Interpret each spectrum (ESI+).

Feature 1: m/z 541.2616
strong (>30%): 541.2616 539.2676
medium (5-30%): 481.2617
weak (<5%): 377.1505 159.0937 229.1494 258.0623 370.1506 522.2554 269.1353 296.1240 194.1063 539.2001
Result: Tentative composition C22H46KO12+. This ion alone may not settle the call. Retention 80 s.

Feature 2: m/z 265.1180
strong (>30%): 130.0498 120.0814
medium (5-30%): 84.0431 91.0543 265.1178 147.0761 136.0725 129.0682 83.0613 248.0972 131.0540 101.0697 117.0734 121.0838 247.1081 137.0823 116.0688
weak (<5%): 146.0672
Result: Fragments with one fitting formula: 147.0761 C5H11N2O3+, 130.0498 C5H8NO3+, 91.0543 C7H7+. Retention 43 s.

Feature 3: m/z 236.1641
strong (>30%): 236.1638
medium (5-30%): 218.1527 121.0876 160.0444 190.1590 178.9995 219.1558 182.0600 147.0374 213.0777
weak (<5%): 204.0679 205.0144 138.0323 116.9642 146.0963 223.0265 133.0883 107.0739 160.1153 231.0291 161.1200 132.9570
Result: Ion formula C14H22NO2+; adduct and structure open. Retention 48 s.

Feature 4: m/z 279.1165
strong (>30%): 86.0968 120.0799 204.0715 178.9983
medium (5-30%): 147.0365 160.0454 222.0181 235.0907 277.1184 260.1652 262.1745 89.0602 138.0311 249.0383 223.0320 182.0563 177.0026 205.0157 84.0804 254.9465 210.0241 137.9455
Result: Fragments with one fitting formula: 120.0799 C8H10N+, 89.0602 C4H9O2+, 86.0968 C5H12N+, 84.0804 C5H10N+. Retention 83 s.

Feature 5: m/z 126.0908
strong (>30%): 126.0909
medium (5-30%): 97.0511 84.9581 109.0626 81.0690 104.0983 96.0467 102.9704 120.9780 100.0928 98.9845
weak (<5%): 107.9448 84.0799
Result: Tentative composition C7H12NO+. A better scan would help confirm this. Retention 49 s.

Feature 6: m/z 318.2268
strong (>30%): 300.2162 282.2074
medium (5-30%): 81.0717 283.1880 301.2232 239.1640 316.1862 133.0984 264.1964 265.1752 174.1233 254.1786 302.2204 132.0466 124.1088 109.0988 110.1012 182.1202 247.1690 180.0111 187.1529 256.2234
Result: Tentative composition C16H32NO5+. Retention 91 s.

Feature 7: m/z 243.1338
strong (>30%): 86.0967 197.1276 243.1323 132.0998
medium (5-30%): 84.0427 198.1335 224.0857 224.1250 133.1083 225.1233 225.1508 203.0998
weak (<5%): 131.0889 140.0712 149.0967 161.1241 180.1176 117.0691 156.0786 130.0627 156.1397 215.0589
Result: Likely formula C11H18N2O4 ([M+H]+, ion C11H19N2O4+). Class: Carboxylic acids and derivatives. Retention 49 s.
Peak formulas, by exact mass: m/z 243.1323 C11H19N2O4+ (precursor); m/z 225.1233 C11H17N2O3+; m/z 197.1276 C10H17N2O2+; m/z 117.0691 C9H9+; m/z 86.0967 C5H12N+
Chance of each structure for C11H18N2O4 [M+H]+: 14% Pyroglutamylleucine, CC(C)CC(NC(=O)C1CCC(=O)N1)C(=O)O; 5% CC=C(NC=O)C(=O)NC(CC(C)C)C(=O)O (in silico); 81% not listed

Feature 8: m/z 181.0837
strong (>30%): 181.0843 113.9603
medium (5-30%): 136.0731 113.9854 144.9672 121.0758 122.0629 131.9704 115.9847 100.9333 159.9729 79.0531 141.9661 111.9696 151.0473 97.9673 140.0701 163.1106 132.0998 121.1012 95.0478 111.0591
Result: Fragments with one fitting formula: 140.0701 C7H10NO2+, 121.0758 C7H9N2+. Retention 54 s.

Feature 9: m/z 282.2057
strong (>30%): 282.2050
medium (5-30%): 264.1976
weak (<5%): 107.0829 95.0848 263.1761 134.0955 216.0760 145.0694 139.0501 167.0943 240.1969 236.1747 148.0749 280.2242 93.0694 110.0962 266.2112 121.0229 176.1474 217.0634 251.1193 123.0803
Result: Tentative composition C16H28NO3+. Retention 69 s.

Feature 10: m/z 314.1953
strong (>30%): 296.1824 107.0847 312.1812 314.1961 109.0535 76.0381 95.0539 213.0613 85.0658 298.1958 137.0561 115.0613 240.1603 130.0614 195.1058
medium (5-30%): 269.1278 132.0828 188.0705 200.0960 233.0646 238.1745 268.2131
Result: Fragments with one fitting formula: 107.0847 C8H11+. Retention 83 s.

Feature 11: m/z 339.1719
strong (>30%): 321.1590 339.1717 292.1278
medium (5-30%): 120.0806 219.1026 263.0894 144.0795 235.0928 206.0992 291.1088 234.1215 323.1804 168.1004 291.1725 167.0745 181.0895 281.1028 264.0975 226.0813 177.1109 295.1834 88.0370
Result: Fragments with one fitting formula: 120.0806 C8H10N+. Retention 62 s.

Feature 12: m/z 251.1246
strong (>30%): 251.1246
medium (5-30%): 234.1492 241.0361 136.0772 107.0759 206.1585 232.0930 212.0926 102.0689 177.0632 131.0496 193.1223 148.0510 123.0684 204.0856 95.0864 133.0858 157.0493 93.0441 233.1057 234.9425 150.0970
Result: Fragments with one fitting formula: 133.0858 C6H13O3+, 93.0441 C5H5N2+. Retention 84 s.

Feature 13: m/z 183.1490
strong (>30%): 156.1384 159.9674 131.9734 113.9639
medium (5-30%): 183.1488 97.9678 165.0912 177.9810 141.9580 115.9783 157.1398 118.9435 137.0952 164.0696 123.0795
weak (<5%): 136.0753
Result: Likely formula C10H18N2O ([M+H]+, ion C10H19N2O+). Much of the strong signal is not assigned to this ion. Retention 85 s.

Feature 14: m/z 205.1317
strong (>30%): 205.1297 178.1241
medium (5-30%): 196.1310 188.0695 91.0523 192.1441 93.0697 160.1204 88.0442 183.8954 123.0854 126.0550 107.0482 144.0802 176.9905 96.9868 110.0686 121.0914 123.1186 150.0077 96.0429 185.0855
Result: Ion formula C10H18N2NaO+; adduct and structure open. This ion alone may not settle the call. Retention 84 s.

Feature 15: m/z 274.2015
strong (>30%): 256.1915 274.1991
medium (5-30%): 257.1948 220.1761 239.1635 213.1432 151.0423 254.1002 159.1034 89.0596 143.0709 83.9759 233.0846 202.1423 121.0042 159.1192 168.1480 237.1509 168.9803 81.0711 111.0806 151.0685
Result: Tentative composition C14H28NO4+. Retention 82 s.

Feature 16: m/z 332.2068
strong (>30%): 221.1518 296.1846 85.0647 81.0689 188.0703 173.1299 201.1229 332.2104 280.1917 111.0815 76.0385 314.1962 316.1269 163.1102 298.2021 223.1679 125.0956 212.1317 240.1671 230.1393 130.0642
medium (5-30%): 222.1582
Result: Neutral losses: H2O to 314.1962, 2 H2O to 296.1846. Fragments with one fitting formula: 130.0642 C9H8N+, 125.0956 C8H13O+, 85.0647 C5H9O+, 81.0689 C6H9+, 76.0385 C2H6NO2+. Retention 82 s.

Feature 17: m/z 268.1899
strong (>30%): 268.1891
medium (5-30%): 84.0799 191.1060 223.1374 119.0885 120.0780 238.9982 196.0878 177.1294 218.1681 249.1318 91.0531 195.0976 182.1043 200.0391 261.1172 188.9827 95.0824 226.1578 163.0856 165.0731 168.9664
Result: Tentative composition C15H26NO3+. Retention 73 s.

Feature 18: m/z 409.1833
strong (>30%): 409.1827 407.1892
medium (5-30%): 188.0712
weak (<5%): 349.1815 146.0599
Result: Tentative composition C19H30NaO8+. This spectrum alone may not be enough to confirm it. Retention 38 s.

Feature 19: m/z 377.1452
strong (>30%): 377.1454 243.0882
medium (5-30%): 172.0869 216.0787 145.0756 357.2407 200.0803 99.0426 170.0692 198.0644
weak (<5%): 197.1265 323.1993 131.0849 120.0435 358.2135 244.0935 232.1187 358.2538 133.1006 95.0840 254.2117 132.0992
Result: [M+H]+ of C17H20N4O6; best candidate, uncertain: Riboflavin, Cc1cc2nc3c(=O)[nH]c(=O)nc-3n(CC(O)C(O)C(O)CO)c2cc1C. Class: Pteridines and derivatives. Retention 74 s.
Peak formulas, by exact mass: m/z 377.1454 C17H21N4O6+ (precursor); m/z 172.0869 C10H10N3+; m/z 145.0756 C9H9N2+; m/z 133.1006 C10H13+; m/z 131.0849 C10H11+; m/z 120.0435 C7H6NO+
Chance of each structure for C17H20N4O6 [M+H]+: 58% Riboflavin, Cc1cc2nc3c(=O)[nH]c(=O)nc-3n(CC(O)C(O)C(O)CO)c2cc1C; 10% Cc1ccc2c(nc3c(=O)[nH]c(=O)nc-3n2CC(O)C(O)C(O)CO)c1C; 4% Cc1cc2nc3[nH]c(=O)n(CC(O)C(O)C(O)CO)c(=O)c3nc2cc1C; 28% not listed

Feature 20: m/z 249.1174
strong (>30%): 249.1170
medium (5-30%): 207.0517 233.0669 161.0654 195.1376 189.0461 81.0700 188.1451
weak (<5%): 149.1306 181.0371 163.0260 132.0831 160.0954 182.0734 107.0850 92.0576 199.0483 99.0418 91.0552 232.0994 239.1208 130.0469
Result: Fragments with one fitting formula: 81.0700 C6H9+. Retention 59 s.

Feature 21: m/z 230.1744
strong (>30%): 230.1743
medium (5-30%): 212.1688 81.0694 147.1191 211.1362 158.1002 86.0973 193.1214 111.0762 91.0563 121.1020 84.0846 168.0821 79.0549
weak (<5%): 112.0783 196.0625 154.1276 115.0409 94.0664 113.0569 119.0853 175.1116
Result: Tentative composition C12H24NO3+. Retention 58 s.

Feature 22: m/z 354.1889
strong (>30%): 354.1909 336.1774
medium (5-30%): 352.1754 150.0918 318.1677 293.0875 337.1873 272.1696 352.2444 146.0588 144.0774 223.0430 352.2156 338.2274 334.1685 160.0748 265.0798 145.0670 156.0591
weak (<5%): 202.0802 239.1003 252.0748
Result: Neutral losses: H2O to 336.1774, 2 H2O to 318.1677. Retention 71 s.

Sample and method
Organism or sample type: Homo sapiens
MS platform: maXis
Treatment: diet with more than 30 types of plants
Method: maXis QTOF LC-MS
Title: American Gut Project - Subset of High vs Low Plant Eaters - MZmine Processing for FBMN
Repository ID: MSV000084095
